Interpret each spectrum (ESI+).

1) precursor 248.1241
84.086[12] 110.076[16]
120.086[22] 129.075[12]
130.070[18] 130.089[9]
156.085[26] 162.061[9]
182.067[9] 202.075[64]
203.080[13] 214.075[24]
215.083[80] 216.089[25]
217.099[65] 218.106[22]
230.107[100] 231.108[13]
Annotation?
Reads as metal adduct ion. Estimated probability 0.51. Elutes at 157 s.

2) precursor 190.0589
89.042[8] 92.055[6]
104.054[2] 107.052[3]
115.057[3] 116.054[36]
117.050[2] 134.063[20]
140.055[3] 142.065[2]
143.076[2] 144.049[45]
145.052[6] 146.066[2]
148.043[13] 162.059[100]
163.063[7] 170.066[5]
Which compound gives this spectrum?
Reads as aluminium adduct ion (AlC10H11O2+). Estimated probability 0.58. Elutes at 160 s.

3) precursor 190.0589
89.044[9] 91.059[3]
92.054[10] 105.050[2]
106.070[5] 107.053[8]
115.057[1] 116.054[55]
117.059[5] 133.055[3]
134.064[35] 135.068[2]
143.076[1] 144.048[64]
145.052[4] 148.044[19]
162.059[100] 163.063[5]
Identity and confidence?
Reads as aluminium adduct ion (AlC10H11O2+). Estimated probability 0.58. Elutes at 162 s.

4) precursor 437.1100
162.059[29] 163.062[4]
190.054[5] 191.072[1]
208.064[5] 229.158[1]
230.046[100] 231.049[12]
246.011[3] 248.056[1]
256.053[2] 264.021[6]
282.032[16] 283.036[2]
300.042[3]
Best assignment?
No formula scored well. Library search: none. Elutes at 163 s.

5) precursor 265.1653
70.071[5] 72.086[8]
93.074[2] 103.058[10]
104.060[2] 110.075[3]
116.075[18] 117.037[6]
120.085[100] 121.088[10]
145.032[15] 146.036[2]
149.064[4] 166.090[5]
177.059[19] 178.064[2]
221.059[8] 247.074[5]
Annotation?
Best ion formula, uncertain: C13H21N4O2+. The call may need more than this one scan. Some main peaks are unassigned, so the spectrum may be mixed. Elutes at 173 s.

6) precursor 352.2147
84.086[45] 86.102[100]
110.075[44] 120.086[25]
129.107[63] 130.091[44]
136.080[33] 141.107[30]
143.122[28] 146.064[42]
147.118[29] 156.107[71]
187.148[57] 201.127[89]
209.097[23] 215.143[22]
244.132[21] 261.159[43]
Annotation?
No formula scored well. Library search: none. Elutes at 173 s.

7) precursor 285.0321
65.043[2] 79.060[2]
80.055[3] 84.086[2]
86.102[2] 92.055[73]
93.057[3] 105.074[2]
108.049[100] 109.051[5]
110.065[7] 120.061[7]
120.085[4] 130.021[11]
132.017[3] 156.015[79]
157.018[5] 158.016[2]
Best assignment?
Formula candidates: C7H14N2O6PS+, score 0.10. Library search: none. Elutes at 207 s.

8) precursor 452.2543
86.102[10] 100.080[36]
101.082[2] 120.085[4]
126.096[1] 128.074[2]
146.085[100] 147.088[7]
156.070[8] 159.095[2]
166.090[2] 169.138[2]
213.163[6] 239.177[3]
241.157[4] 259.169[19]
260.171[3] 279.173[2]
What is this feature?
Best ion formula, uncertain: C20H38NO10+. The call may need more than this one scan. Some main peaks are unassigned, so the spectrum may be mixed. Elutes at 218 s.

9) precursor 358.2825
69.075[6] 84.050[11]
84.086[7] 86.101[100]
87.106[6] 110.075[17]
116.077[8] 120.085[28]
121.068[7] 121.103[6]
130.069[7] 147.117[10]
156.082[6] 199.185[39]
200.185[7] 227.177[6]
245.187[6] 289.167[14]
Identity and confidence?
No formula scored well. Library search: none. Elutes at 222 s.

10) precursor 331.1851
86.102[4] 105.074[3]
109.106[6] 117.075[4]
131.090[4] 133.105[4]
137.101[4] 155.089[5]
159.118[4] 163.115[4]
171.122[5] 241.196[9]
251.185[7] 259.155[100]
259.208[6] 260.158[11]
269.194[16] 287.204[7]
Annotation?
Formula candidates: C19H27N2OS+, score 0.13. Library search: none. Elutes at 230 s.

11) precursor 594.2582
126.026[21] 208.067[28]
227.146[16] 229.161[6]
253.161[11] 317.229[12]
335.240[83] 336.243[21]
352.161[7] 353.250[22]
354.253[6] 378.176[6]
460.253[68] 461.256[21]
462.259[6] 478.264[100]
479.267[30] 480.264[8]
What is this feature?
Formula candidates: C26H44NO12S+, score 0.09. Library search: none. Elutes at 242 s.

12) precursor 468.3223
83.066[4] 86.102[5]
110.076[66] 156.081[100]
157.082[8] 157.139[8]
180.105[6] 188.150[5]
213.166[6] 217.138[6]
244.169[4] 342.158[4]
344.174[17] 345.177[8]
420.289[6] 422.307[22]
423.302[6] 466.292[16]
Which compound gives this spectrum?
Best ion formula, uncertain: C28H42N3O3+. A better scan would help confirm this. Elutes at 255 s.

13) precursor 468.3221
83.065[2] 95.065[3]
109.106[2] 110.076[62]
111.078[5] 112.090[2]
121.106[2] 149.135[2]
156.081[100](C11H10N+) 157.083[9]
173.121[2] 180.105[3]
277.220[3] 404.296[2]
422.303[19] 423.306[5]
424.322[3] 466.292[3]
What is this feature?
[M+H]+ of C28H41N3O3; a weak lead is CCC=CCC=CCC=CCC=CCC=CCCCCCC(=O)NC(Cc1ncc[nH]1)C(=O)O or something close to it. A better scan would help confirm this. Estimated probability 0.65. Elutes at 259 s.
Candidates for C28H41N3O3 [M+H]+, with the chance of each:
CCC=CCC=CCC=CCC=CCC=CCCCCCC(=O)NC(Cc1ncc[nH]1)C(=O)O (21%)
other (79%)

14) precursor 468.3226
86.101[5] 95.064[4]
110.076[50] 120.085[3]
125.100[4] 131.074[3]
156.081[100](C11H10N+) 157.084[9]
159.093[4] 199.185[3]
277.219[5](C18H29O2+) 342.160[6]
343.165[4] 404.296[4]
420.290[3] 422.305[18]
423.307[6] 466.294[11]
What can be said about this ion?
[M+H]+ of C28H41N3O3; a weak lead is CCC=CCC=CCC=CCC=CCC=CCCCCCC(=O)NC(Cc1ncc[nH]1)C(=O)O or something close to it. A better scan would help confirm this. Estimated probability 0.67. Elutes at 261 s.
Candidates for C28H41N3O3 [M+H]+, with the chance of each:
CCC=CCC=CCC=CCC=CCC=CCCCCCC(=O)NC(Cc1ncc[nH]1)C(=O)O (21%)
other (79%)

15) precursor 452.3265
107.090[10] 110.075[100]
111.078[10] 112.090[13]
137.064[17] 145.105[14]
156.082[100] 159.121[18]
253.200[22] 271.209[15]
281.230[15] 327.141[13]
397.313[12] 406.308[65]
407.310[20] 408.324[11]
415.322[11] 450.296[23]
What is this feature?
No formula scored well. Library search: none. Elutes at 274 s.

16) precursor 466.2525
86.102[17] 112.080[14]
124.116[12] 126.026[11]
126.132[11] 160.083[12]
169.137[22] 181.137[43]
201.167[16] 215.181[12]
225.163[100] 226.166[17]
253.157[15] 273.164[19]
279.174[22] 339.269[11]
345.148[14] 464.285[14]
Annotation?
No formula scored well. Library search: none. Elutes at 277 s.

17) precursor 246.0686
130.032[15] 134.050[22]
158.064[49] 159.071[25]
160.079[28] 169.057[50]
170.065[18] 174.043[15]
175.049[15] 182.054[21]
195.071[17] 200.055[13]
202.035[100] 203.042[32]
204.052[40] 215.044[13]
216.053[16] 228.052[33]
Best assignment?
Mass differences fit CH2O2 + H2O to 182.054. No formula scored well. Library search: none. Elutes at 284 s.

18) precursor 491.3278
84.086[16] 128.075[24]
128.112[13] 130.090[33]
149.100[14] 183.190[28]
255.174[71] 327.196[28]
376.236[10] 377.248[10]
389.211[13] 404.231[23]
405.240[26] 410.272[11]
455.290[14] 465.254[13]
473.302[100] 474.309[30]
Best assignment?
No formula scored well. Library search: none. Elutes at 306 s.

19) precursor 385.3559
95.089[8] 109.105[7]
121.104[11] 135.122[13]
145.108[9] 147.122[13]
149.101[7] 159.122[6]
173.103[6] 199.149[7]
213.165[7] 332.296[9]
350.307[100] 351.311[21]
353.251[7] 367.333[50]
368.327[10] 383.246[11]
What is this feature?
Mass differences fit NH3 to 368.327. No formula scored well. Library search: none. Elutes at 324 s.

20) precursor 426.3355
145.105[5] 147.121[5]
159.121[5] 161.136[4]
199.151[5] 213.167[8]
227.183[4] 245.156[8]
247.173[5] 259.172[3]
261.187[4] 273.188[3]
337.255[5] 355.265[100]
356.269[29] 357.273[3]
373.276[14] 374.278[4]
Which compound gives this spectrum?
Formula candidates: C28H44NO2+, score 0.13. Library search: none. Elutes at 326 s.

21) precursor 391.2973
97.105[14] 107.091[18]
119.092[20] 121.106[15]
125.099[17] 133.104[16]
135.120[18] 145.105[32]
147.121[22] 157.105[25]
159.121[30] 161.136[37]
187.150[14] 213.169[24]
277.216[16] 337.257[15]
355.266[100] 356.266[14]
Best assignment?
No formula scored well. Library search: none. Elutes at 329 s.

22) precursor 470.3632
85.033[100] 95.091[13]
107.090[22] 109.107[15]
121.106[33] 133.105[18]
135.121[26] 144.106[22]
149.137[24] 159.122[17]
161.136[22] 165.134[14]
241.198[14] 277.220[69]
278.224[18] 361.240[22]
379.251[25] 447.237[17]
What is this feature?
No formula scored well. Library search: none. Elutes at 373 s.

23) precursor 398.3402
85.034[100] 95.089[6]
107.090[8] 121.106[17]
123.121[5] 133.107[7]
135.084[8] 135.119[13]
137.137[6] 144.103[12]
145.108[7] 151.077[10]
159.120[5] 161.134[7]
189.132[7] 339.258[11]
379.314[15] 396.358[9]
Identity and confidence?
No formula scored well. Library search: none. Elutes at 392 s.

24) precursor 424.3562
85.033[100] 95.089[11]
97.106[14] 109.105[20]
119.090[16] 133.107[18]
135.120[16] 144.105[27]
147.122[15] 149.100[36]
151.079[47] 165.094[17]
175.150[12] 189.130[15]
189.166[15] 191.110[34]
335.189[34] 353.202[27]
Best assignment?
No formula scored well. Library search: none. Elutes at 402 s.

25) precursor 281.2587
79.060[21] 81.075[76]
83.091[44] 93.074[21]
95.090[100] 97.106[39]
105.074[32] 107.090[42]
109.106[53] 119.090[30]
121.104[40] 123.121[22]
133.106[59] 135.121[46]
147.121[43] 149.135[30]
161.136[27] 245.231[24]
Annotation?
No formula scored well. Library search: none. Elutes at 408 s.

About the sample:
Sample origin: Mus musculus
Acquired on: impact
This injection: material: feces; health: healthy; latitude and longitude as deposited: 32.84 N, 117.26 W; time: day 24 post-infection; extract: 50% methanol; treatment: uninfected control; method: LC-MS C18 positive ESI, maXis Impact; infection phase: post
